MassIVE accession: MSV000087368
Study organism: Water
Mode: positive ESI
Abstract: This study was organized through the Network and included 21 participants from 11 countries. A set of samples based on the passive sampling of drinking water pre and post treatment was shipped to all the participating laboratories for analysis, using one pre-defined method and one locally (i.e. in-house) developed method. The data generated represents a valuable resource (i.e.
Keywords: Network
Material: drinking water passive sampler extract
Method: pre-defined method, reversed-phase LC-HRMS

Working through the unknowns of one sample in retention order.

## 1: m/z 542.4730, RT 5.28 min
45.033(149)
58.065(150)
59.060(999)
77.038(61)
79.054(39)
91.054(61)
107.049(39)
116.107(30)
By mass alone: 91.054 C7H7+, 77.038 C6H5+, 59.060 C2H7N2+, 58.065 C3H8N+.

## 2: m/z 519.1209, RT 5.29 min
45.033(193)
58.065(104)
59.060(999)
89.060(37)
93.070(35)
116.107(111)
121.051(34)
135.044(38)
By mass alone: 116.107 C6H14NO+, 59.060 C2H7N2+, 58.065 C3H8N+.

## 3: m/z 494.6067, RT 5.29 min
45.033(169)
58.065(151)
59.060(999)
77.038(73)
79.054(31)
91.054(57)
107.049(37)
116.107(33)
By mass alone: 91.054 C7H7+, 77.038 C6H5+, 59.060 C2H7N2+, 58.065 C3H8N+.

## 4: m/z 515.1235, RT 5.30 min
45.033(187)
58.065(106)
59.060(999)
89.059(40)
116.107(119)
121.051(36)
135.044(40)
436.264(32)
By mass alone: 116.107 C6H14NO+, 59.060 C2H7N2+, 58.065 C3H8N+.

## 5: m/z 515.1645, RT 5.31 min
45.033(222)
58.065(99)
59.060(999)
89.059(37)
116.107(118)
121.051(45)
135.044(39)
By mass alone: 116.107 C6H14NO+, 59.060 C2H7N2+, 58.065 C3H8N+.

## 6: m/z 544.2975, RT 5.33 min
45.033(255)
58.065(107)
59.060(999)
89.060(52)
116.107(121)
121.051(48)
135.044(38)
By mass alone: 116.107 C6H14NO+, 89.060 C4H9O2+, 59.060 C2H7N2+, 58.065 C3H8N+.

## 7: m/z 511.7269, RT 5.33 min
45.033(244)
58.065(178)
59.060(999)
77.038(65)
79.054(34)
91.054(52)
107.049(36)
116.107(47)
By mass alone: 91.054 C7H7+, 77.038 C6H5+, 59.060 C2H7N2+, 58.065 C3H8N+.

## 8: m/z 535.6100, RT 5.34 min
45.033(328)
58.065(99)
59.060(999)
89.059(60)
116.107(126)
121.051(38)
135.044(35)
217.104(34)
By mass alone: 116.107 C6H14NO+, 89.059 C4H9O2+, 59.060 C2H7N2+, 58.065 C3H8N+.

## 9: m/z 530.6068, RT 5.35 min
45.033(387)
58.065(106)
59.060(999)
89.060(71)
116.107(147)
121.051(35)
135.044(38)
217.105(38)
By mass alone: 116.107 C6H14NO+, 89.060 C4H9O2+, 59.060 C2H7N2+, 58.065 C3H8N+.

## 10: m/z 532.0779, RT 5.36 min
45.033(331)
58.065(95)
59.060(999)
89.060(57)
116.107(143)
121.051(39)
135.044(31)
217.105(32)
By mass alone: 116.107 C6H14NO+, 89.060 C4H9O2+, 59.060 C2H7N2+, 58.065 C3H8N+, 45.033 C2H5O+.

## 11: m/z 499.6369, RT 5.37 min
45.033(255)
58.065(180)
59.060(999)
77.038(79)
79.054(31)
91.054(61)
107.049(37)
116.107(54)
By mass alone: 116.107 C6H14NO+, 91.054 C7H7+, 77.038 C6H5+, 59.060 C2H7N2+, 58.065 C3H8N+.

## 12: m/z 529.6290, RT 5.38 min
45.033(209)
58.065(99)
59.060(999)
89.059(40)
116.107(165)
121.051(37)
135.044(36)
By mass alone: 116.107 C6H14NO+, 59.060 C2H7N2+, 58.065 C3H8N+.

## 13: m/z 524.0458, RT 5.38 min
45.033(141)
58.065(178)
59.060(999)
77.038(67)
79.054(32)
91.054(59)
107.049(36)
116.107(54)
By mass alone: 116.107 C6H14NO+, 91.054 C7H7+, 77.038 C6H5+, 59.060 C2H7N2+, 58.065 C3H8N+.

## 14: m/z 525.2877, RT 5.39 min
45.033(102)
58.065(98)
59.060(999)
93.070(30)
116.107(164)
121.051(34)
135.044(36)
By mass alone: 116.107 C6H14NO+, 59.060 C2H7N2+, 58.065 C3H8N+.

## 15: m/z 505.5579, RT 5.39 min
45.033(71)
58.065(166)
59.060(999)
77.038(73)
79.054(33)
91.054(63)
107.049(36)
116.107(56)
By mass alone: 116.107 C6H14NO+, 91.054 C7H7+, 77.038 C6H5+, 59.060 C2H7N2+, 58.065 C3H8N+.

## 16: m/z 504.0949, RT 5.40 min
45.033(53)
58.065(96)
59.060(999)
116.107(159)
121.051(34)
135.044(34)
By mass alone: 116.107 C6H14NO+, 59.060 C2H7N2+, 58.065 C3H8N+.

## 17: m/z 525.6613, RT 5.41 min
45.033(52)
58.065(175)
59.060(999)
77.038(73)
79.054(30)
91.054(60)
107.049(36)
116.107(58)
By mass alone: 116.107 C6H14NO+, 91.054 C7H7+, 77.038 C6H5+, 59.060 C2H7N2+, 58.065 C3H8N+.

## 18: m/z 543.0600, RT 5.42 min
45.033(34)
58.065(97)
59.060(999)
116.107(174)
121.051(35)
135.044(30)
By mass alone: 116.107 C6H14NO+, 59.060 C2H7N2+, 58.065 C3H8N+.

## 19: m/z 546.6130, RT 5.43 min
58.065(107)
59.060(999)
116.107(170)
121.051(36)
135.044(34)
By mass alone: 116.107 C6H14NO+, 59.060 C2H7N2+, 58.065 C3H8N+.

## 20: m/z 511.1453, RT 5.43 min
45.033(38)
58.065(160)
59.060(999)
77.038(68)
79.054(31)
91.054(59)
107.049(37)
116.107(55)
Tentative formulas, best first: C24H23N4O9+, score 0.14. By mass alone: 116.107 C6H14NO+, 91.054 C7H7+, 77.038 C6H5+, 59.060 C2H7N2+, 58.065 C3H8N+.

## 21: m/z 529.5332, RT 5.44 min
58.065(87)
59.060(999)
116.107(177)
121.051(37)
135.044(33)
By mass alone: 116.107 C6H14NO+, 59.060 C2H7N2+, 58.065 C3H8N+.

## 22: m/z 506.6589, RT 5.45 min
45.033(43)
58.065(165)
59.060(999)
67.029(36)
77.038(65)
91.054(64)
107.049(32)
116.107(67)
By mass alone: 116.107 C6H14NO+, 91.054 C7H7+, 77.038 C6H5+, 59.060 C2H7N2+, 58.065 C3H8N+.

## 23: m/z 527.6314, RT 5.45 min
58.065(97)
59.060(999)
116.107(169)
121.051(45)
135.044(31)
By mass alone: 116.107 C6H14NO+, 59.060 C2H7N2+, 58.065 C3H8N+.

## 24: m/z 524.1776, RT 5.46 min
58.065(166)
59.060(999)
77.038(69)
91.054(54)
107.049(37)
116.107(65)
By mass alone: 116.107 C6H14NO+, 91.054 C7H7+, 59.060 C2H7N2+, 58.065 C3H8N+.

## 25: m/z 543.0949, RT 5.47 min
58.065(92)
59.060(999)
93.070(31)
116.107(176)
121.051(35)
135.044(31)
By mass alone: 116.107 C6H14NO+, 59.060 C2H7N2+, 58.065 C3H8N+.

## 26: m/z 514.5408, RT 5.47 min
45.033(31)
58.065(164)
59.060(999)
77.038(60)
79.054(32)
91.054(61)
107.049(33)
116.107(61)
By mass alone: 116.107 C6H14NO+, 91.054 C7H7+, 77.038 C6H5+, 59.060 C2H7N2+, 58.065 C3H8N+.

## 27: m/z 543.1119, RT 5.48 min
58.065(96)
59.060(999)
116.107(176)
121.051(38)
By mass alone: 116.107 C6H14NO+, 59.060 C2H7N2+, 58.065 C3H8N+.

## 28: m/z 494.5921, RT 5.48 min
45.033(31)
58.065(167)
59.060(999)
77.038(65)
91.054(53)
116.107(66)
By mass alone: 116.107 C6H14NO+, 91.054 C7H7+, 77.038 C6H5+, 59.060 C2H7N2+, 58.065 C3H8N+.

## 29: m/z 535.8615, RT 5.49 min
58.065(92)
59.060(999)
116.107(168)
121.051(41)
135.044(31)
By mass alone: 116.107 C6H14NO+, 59.060 C2H7N2+, 58.065 C3H8N+.
